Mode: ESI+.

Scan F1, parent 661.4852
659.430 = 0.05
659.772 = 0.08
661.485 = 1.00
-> Composition C34H70NaO10+; not identified further. This ion alone may not settle the call. It comes off at 10.3 min.

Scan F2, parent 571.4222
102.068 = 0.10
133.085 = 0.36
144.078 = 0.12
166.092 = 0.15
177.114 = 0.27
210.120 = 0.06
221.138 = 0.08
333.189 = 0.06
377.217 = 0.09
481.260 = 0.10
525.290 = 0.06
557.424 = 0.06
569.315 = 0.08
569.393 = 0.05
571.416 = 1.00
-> Likely formula C30H60O8 ([M+Na]+, ion C30H60NaO8+). This ion alone may not settle the call. It comes off at 10.8 min.

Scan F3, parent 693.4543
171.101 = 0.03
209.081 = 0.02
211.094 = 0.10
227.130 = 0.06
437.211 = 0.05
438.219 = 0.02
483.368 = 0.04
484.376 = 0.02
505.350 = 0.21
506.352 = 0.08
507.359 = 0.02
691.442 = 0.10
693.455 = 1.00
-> Tentative composition C37H66NaO10+. It comes off at 10.8 min.
Peak assignments: m/z 227.130 C12H19O4+; m/z 437.211 C21H34NaO8+; m/z 693.455 precursor

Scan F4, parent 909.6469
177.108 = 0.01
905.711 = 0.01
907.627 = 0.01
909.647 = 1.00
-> Tentative composition C46H94NaO15+. This ion alone may not settle the call. It comes off at 11.0 min.

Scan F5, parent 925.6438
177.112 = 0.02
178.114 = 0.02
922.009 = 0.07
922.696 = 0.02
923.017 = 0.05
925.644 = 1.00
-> Tentative composition C46H94NaO16+. This ion alone may not settle the call. It comes off at 10.1 min.

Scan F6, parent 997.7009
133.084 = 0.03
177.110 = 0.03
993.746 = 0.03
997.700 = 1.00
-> Tentative composition C50H102NaO17+. This ion alone may not settle the call. It comes off at 10.9 min.

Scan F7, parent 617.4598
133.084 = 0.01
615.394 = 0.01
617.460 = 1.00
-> Composition C32H66NaO9+; not identified further. This ion alone may not settle the call. It comes off at 10.4 min.

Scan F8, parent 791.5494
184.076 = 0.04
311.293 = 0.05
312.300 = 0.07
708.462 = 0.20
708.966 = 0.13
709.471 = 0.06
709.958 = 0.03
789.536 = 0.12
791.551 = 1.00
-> Tentatively CCCCCCCCCCCCCCCCCC(=O)OCCOCCOCCOCCOCCOCCOCCOCCOCCOCCOCCO or a related isomer (C40H80O13, [M+Na]+). This ion alone may not settle the call. It comes off at 10.6 min.
Peak assignments: m/z 311.293 C20H39O2+; m/z 791.551 precursor

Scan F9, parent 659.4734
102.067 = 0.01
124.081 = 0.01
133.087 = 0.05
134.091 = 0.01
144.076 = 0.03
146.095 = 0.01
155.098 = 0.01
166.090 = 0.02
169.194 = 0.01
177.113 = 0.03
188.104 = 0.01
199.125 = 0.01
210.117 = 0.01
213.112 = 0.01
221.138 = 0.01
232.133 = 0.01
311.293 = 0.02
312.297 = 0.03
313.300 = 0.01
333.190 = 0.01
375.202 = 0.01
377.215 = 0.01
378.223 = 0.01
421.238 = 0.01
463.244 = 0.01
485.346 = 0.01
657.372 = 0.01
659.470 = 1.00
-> Tentatively CCCCCCCCCCCCCCCCCC(=O)OCCOCCOCCOCCOCCOCCOCCOCCO or a related isomer (C34H68O10, [M+Na]+). This scan alone may not settle the call. It comes off at 10.7 min.
Peak assignments: m/z 169.194 C12H25+; m/z 311.293 C20H39O2+; m/z 375.202 C16H32NaO8+; m/z 485.346 C25H50NaO7+; m/z 659.470 precursor
Ranked candidates for C34H68O10 [M+Na]+: CCCCCCCCCCCCCCCCCC(=O)OCCOCCOCCOCCOCCOCCOCCOCCO 0.53; something else 0.47

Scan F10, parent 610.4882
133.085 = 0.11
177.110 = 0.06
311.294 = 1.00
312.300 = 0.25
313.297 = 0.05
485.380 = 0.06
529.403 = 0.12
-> Tentatively CCCCCCCCCCCCCCCCCC(=O)OCCOCCOCCOCCOCCOCCOCCO or a related isomer (C32H64O9, [M+NH4]+). Class: Fatty Acyls. It comes off at 10.7 min.
Peak assignments: m/z 311.294 C20H39O2+; m/z 529.403 C30H57O7+ (loss of C2H11NO2)
Ranked candidates for C32H64O9 [M+NH4]+: CCCCCCCCCCCCCCCCCC(=O)OCCOCCOCCOCCOCCOCCOCCO 0.56; something else 0.44

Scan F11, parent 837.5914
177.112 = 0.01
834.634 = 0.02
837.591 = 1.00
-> Tentative composition C42H86NaO14+. This ion alone may not settle the call. It comes off at 10.1 min.

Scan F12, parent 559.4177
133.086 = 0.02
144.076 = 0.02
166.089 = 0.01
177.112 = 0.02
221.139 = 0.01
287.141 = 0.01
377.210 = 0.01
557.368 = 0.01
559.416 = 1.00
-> Likely formula C29H60O8 ([M+Na]+, ion C29H60NaO8+). It comes off at 9.9 min.
Peak assignments: m/z 377.210 C16H34NaO8+; m/z 559.416 precursor
Ranked candidates for C29H60O8 [M+Na]+: CCCCCCCCCCCCCOCCOCCOCCOCCOCCOCCOCCOCC 0.36; CCCCCCCCCCCCCCCOCCOCCOCCOCCOCCOCCOCCO 0.15; CCCCCCCCCCCCOCCOCCOCCOCCOCCCCCOCCOCCO 0.04; something else 0.45

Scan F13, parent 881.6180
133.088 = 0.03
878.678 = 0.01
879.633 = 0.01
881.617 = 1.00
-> Composition C44H90NaO15+; not identified further. This ion alone may not settle the call. It comes off at 10.1 min.

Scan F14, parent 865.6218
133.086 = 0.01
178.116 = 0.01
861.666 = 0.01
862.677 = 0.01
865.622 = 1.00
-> Tentative composition C44H90NaO14+. This ion alone may not settle the call. It comes off at 11.0 min.

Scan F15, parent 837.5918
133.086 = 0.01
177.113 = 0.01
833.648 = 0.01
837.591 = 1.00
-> Likely formula C42H86O14 ([M+Na]+, ion C42H86NaO14+). This ion alone may not settle the call. It comes off at 10.1 min.

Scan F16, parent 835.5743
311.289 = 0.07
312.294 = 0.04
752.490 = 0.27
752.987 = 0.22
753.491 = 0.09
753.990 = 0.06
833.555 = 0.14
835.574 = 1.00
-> Tentative composition C42H84NaO14+. This scan alone may not settle the call. It comes off at 10.5 min.

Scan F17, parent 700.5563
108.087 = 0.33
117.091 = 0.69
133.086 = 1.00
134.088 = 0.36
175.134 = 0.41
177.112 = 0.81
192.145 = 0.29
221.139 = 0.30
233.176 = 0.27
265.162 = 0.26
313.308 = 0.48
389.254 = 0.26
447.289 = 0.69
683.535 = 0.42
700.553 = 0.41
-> Likely formula C36H74O11 ([M+NH4]+, ion C36H78NO11+). It comes off at 10.3 min.
Peak assignments: m/z 117.091 C6H13O2+; m/z 175.134 C9H19O3+; m/z 221.139 C10H21O5+; m/z 233.176 C12H25O4+; m/z 313.308 C20H41O2+; m/z 683.535 C36H75O11+ (loss of NH3); m/z 700.553 precursor
Ranked candidates for C36H74O11 [M+NH4]+: CCCCCCCCCCCCCCCCOCCOCCOCCOCCOCCOCCOCCOCCOCCOCCO 0.48; CCCCCCCCOCCOCCOCCOCCOCCOCCOCCOCCOCCOCCOCCCCCCCC 0.03; something else 0.49

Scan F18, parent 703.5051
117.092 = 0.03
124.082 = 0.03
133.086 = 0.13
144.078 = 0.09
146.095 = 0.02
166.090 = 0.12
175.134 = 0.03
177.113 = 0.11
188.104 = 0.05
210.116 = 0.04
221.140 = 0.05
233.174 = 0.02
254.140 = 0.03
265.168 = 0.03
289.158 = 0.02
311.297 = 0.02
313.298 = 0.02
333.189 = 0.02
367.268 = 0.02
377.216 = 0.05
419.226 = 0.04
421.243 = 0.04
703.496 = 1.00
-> Tentative composition C36H72NaO11+. This ion alone may not settle the call. It comes off at 10.6 min.
Peak assignments: m/z 117.092 C6H13O2+; m/z 175.134 C9H19O3+; m/z 221.140 C10H21O5+; m/z 233.174 C12H25O4+; m/z 311.297 C20H39O2+; m/z 367.268 C18H39O7+; m/z 419.226 C18H36NaO9+; m/z 703.496 precursor

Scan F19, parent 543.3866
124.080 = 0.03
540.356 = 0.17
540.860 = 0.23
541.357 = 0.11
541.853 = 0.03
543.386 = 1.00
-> Composition C28H56NaO8+; not identified further. This ion alone may not settle the call. It comes off at 9.9 min.

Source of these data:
Organism listed for the study: Homo sapiens
Acquired on: maXis
Preparation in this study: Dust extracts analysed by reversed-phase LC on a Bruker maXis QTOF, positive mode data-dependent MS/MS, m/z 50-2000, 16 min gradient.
Sample metadata: health: no asthma; material: child mattress dust
Data set: Mattress Dust
